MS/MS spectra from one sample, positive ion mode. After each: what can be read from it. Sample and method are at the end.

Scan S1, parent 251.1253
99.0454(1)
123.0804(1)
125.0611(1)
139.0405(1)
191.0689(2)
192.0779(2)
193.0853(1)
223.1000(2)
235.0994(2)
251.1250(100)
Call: Ion formula probably C12H20NaO4+. This scan alone may not settle the call. Observed at 1.7 min.

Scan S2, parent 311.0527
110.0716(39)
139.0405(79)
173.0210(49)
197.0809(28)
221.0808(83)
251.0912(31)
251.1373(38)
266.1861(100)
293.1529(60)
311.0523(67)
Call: Composition C15H12NaO6+; not identified further. This ion alone may not settle the call. Observed at 1.7 min.

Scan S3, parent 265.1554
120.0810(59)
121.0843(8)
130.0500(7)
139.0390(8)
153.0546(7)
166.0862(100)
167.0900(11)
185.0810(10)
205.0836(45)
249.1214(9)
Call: Likely formula C14H20N2O3 ([M+H]+, ion C14H21N2O3+). Likely class: Carboxylic acids and derivatives. Estimated probability 0.79. Observed at 1.8 min.
Structure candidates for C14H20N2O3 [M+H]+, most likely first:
- Valylphenylalanine, CC(C)C(N)C(=O)NC(Cc1ccccc1)C(=O)O, p=11%
- other, p=89%
Peaks:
- 166.0862 C9H12NO2+ loss of C5H9NO
- 153.0546 C8H9O3+
- 139.0390 C7H7O3+
- 130.0500 C5H8NO3+
- 120.0810 C8H10N+

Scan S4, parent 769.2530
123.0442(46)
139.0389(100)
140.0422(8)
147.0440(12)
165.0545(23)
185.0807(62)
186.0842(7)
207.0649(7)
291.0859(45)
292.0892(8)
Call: Ion formula probably C35H45O19+. Estimated probability 0.67. Observed at 1.8 min.
Peaks:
- 291.0859 C15H15O6+
- 207.0649 C11H11O4+
- 185.0807 C9H13O4+
- 165.0545 C9H9O3+
- 147.0440 C9H7O2+
- 139.0389 C7H7O3+
- 123.0442 C7H7O2+

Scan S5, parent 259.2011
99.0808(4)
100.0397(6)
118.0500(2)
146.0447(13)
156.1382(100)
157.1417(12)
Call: Ion formula probably C13H27N2O3+. Estimated probability 0.54. Observed at 1.8 min.
Structure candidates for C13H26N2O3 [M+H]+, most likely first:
- 2-[3-(hexanoylamino)propyl-dimethylazaniumyl]acetate, CCCCCC(=O)NCCC[N+](C)(C)CC(=O)[O-], p=44%
- other, p=56%
Peaks:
- 156.1382 C9H18NO+
- 100.0397 C4H6NO2+

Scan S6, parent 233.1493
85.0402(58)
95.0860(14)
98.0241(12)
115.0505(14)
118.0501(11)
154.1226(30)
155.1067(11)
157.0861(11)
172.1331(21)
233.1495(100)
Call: Likely formula C10H20N2O4 ([M+H]+, ion C10H21N2O4+). Estimated probability 0.80. Observed at 1.8 min.
Peaks:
- 233.1495 precursor
- 172.1331 C9H18NO2+ loss of CH3NO2
- 157.0861 C8H13O3+ loss of C2H8N2O
- 155.1067 C9H15O2+ loss of CH6N2O2
- 154.1226 C9H16NO+ loss of CH5NO3
- 118.0501 C4H8NO3+
- 115.0505 C4H7N2O2+
- 98.0241 C4H4NO2+
- 95.0860 C7H11+
- 85.0402 C3H5N2O+

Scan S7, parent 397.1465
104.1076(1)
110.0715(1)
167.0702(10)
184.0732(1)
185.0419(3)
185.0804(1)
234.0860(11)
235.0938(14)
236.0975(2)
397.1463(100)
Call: Likely formula C17H26O9 ([M+Na]+, ion C17H26NaO9+). Estimated probability 0.76. Observed at 1.8 min.
Structure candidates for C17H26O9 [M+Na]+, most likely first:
- Dihydrosyringin, COc1cc(CCCO)cc(OC)c1OC1OC(CO)C(O)C(O)C1O, p=25%
- other, p=75%
Peaks:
- 397.1463 precursor
- 235.0938 C11H16NaO4+
- 234.0860 C11H15NaO4+•
- 185.0804 C9H13O4+
- 185.0419 C6H10NaO5+
- 167.0702 C9H11O3+

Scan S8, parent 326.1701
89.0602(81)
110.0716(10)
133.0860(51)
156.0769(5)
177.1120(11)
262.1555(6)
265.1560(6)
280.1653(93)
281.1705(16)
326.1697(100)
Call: Likely formula C15H23N3O5 ([M+H]+, ion C15H24N3O5+). Estimated probability 0.78. Observed at 1.8 min.
Structure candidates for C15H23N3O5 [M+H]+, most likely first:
- O=C(O)CCCCCCCC(=O)NC(Cc1cnc[nH]1)C(=O)O (in silico), p=13%
- other, p=87%
Peaks:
- 326.1697 precursor
- 280.1653 C14H22N3O3+ loss of CH2O2
- 265.1560 C14H21N2O3+ loss of CH3NO2
- 262.1555 C14H20N3O2+ loss of CH2O2 + H2O
- 177.1120 C8H17O4+
- 156.0769 C6H10N3O2+
- 133.0860 C6H13O3+
- 110.0716 C5H8N3+
- 89.0602 C4H9O2+

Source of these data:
Organism or sample type: Homo sapiens
Acquired on: Q Exactive
Preparation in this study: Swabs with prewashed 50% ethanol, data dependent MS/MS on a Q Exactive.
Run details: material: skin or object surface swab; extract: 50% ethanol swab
Project: MS Group 4 Person 4.1 through 4.4
MassIVE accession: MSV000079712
